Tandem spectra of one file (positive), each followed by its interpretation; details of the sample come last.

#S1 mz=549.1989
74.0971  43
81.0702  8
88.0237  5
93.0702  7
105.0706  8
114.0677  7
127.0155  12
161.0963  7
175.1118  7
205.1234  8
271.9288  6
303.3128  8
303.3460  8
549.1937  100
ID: Fragments with one fitting formula: 105.0706 C8H9+, 81.0702 C6H9+, 74.0971 C4H12N+. Elutes at 9.1 min.

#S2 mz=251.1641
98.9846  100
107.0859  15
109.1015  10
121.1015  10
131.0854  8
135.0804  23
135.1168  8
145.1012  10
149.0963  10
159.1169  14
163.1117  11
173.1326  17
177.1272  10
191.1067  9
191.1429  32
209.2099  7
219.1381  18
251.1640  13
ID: Mass differences fit CH4O to 219.1381, C2H4O2 to 191.1429. C15H23O3+; most likely C15H22O3 as [M+H]+. No structure assigned. (p = 0.88). Elutes at 8.8 min.

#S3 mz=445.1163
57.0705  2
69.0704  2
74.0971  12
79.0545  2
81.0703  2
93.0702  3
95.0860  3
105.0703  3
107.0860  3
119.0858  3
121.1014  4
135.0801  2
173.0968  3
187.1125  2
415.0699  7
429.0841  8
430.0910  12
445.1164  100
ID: Fragments with one fitting formula: 121.1014 C9H13+, 107.0860 C8H11+, 74.0971 C4H12N+. Elutes at 9.1 min.

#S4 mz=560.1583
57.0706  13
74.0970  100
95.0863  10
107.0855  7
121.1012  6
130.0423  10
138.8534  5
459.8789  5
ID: Fragments with one fitting formula: 121.1012 C9H13+, 107.0855 C8H11+, 74.0970 C4H12N+. Elutes at 8.8 min.

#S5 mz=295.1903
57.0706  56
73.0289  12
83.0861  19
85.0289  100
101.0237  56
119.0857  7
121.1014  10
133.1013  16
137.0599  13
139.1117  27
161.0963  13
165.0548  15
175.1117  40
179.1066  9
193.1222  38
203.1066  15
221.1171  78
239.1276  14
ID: Mass differences fit C4H8 to 239.1276. C17H27O4+; most likely C17H26O4 as [M+H]+. No structure assigned. (p = 0.88). Elutes at 9.2 min.

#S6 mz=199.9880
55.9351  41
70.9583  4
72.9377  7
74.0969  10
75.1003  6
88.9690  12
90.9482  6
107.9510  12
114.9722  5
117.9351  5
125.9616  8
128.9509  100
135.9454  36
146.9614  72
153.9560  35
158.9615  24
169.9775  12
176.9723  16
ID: Reads as inorganic or metal-containing ion. (p = 0.80). Elutes at 8.9 min.

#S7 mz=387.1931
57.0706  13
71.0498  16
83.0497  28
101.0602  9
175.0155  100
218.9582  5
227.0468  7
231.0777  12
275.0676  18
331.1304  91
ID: Mass differences fit C4H8 to 331.1304. Tentative composition C21H27N2O5+. (p = 0.75). Elutes at 9.1 min.

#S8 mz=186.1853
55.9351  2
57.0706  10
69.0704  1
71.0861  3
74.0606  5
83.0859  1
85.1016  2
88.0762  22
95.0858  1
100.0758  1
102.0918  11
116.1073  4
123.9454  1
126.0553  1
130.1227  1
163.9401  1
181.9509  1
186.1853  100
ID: [M+H]+ of C11H23NO; probably undecanamide, CCCCCCCCCCC(N)=O or a near isomer. Class: Fatty Acyls. (p = 0.73). Elutes at 9.2 min.
Candidates for C11H23NO [M+H]+, with the chance of each: undecanamide, CCCCCCCCCCC(N)=O (0.73); other (0.27)

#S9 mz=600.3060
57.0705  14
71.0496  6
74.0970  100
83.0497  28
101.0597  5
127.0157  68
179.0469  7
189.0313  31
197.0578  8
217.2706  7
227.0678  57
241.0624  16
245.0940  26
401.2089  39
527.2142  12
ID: Fragments with one fitting formula: 83.0497 C5H7O+, 74.0970 C4H12N+, 71.0496 C4H7O+. Candidate ion formulas, none certain: C26H52NO10P2+ (score 0.34, explains 85%); C31H48NNaO7P+ (score 0.25, explains 85%). Elutes at 9.1 min.

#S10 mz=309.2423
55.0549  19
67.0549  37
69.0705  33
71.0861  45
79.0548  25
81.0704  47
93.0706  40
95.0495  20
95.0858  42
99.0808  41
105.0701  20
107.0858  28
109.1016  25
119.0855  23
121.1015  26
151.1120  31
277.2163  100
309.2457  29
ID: Mass differences fit CH4O to 277.2163. A weak lead: FA 18:3;O methyl ester, C19H32O3, [M+H]+. (p = 0.62). Elutes at 9.1 min.

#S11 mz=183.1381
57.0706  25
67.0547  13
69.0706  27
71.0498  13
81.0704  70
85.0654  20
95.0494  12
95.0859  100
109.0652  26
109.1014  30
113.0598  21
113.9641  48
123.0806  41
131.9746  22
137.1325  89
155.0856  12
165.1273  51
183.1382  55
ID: Mass differences fit H2O to 165.1273, CH2O2 to 137.1325. C11H19O2+; most likely C11H18O2 as [M+H]+. No structure assigned. (p = 0.87). Elutes at 8.9 min.

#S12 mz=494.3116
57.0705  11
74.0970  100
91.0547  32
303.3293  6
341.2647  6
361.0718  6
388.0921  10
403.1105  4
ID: Fragments with one fitting formula: 91.0547 C7H7+, 74.0970 C4H12N+. Often a marker: 91.0547 (benzyl or tropylium); isomers are possible. Candidate ion formulas, none certain: C27H44NO7+ (score 0.47, explains 48%). Elutes at 8.9 min.

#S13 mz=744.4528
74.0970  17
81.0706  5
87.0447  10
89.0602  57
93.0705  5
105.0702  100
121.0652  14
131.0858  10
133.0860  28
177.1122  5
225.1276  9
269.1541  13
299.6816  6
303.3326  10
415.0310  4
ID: C38H66NO13+; most likely C38H62O13 as [M+NH4]+. No structure assigned. (p = 0.88). Elutes at 9.2 min.
Candidates for C38H62O13 [M+NH4]+, with the chance of each: CC(c1ccccc1)c1ccc(OCCOCCOCCOCCOCCOCCOCCOCCOCCOCCOCCOCCO)cc1 (in silico) (0.13); OCCOCCOCCOCCOCCOCCOCCOCCOCCOCCOCCOCCOc1ccc(CCc2ccccc2)cc1 (in silico) (0.04); other (0.83)

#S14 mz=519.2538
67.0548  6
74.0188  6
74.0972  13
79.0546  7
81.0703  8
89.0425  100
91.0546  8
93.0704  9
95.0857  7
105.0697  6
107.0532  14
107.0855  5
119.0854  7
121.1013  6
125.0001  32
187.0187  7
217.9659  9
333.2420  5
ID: Tentative composition C25H44O7PS+. (p = 0.70). Elutes at 9.0 min.

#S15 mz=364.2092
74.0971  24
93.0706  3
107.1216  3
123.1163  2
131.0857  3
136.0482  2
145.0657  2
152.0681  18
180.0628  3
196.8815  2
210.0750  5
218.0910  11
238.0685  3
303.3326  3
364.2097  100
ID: C18H31NNaO5+; most likely C18H31NO5 as [M+Na]+. No structure assigned. Class: Carboxylic acids and derivatives. This ion alone may not settle the call. (p = 0.77). Elutes at 9.0 min.

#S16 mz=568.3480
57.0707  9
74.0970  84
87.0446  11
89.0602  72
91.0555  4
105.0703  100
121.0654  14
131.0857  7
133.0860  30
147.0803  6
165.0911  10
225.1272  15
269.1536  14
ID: Tentative composition C30H50NO9+. This scan alone may not settle the call. (p = 0.89). Elutes at 9.2 min.

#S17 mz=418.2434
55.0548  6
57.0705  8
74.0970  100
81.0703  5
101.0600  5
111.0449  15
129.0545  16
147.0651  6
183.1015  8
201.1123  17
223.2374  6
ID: Tentative composition C20H36NO8+. (p = 0.87). Elutes at 9.1 min.

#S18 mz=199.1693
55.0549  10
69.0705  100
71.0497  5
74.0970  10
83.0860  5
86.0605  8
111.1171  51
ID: C12H23O2+; most likely C12H22O2 as [M+H]+. No structure assigned. (p = 0.88). Elutes at 9.1 min.

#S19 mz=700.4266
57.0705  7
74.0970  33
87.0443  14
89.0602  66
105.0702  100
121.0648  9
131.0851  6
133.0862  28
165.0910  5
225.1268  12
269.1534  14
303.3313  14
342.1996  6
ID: Tentative composition C36H62NO12+. (p = 0.82). Elutes at 9.2 min.

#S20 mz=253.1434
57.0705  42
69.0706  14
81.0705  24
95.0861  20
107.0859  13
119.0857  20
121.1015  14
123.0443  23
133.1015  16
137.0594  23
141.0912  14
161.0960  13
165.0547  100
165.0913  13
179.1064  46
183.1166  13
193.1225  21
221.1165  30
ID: Mass differences fit CH4O to 221.1165, C2H4O2 to 193.1225, C5H8O4 to 121.1015, C6H10O4 to 107.0859. C14H21O4+; most likely C14H20O4 as [M+H]+. No structure assigned. (p = 0.82). Elutes at 9.1 min.

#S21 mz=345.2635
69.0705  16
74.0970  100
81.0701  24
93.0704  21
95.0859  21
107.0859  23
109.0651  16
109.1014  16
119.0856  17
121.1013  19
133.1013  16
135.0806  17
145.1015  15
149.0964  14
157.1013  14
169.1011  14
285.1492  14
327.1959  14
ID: Tentative composition C19H37O5+. This ion alone may not settle the call. (p = 0.65). Elutes at 9.2 min.

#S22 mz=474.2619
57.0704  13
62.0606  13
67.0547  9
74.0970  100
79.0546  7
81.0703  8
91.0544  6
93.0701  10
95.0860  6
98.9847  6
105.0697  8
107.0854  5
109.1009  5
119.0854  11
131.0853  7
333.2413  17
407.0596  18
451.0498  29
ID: Likely the lipid LPE 18:4 (C23H40NO7P, [M+H]+). This scan alone may not settle the call. (p = 0.79). Elutes at 8.9 min.

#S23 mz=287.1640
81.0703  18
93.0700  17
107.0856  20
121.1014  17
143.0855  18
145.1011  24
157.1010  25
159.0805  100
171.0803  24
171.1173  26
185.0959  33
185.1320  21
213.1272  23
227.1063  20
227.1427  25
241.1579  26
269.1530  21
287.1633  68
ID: Mass differences fit H2O to 269.1530, CH2O2 to 241.1579, C2H4O2 to 227.1427. C18H23O3+; most likely C18H22O3 as [M+H]+. No structure assigned. Class: Prenol lipids. (p = 0.84). Elutes at 9.1 min.
Candidates for C18H22O3 [M+H]+, with the chance of each: Cc1ccc2c(c1)C(=O)CC1C(C)(C(=O)O)CCCC21C (0.10); CC(=O)c1ccc2c(c1)C1(C)CCCC2(C)C1CC(=O)O (0.05); other (0.85)

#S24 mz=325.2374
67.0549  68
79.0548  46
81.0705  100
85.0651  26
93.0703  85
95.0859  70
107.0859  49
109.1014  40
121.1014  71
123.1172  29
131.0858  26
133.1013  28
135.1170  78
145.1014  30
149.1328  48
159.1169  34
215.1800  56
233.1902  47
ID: Likely the lipid MG 16:3 (C19H32O4, [M+H]+). (p = 0.83). Elutes at 9.0 min.

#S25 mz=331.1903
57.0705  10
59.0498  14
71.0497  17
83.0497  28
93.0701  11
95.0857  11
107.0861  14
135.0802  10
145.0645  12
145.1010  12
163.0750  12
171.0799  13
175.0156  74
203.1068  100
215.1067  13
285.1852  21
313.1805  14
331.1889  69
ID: Mass differences fit H2O to 313.1805, CH2O2 to 285.1852. Fragments with one fitting formula: 107.0861 C8H11+, 83.0497 C5H7O+, 71.0497 C4H7O+. Elutes at 9.1 min.

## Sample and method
Source given for the study: environmental samples
Acquired on: Q Exactive HF
Preparation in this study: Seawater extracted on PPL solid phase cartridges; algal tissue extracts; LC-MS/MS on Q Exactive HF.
Run details: water position: Benthos; material: seawater dissolved organic matter; setting: kelp forest site 1; extract: PPL solid phase extraction
Dataset: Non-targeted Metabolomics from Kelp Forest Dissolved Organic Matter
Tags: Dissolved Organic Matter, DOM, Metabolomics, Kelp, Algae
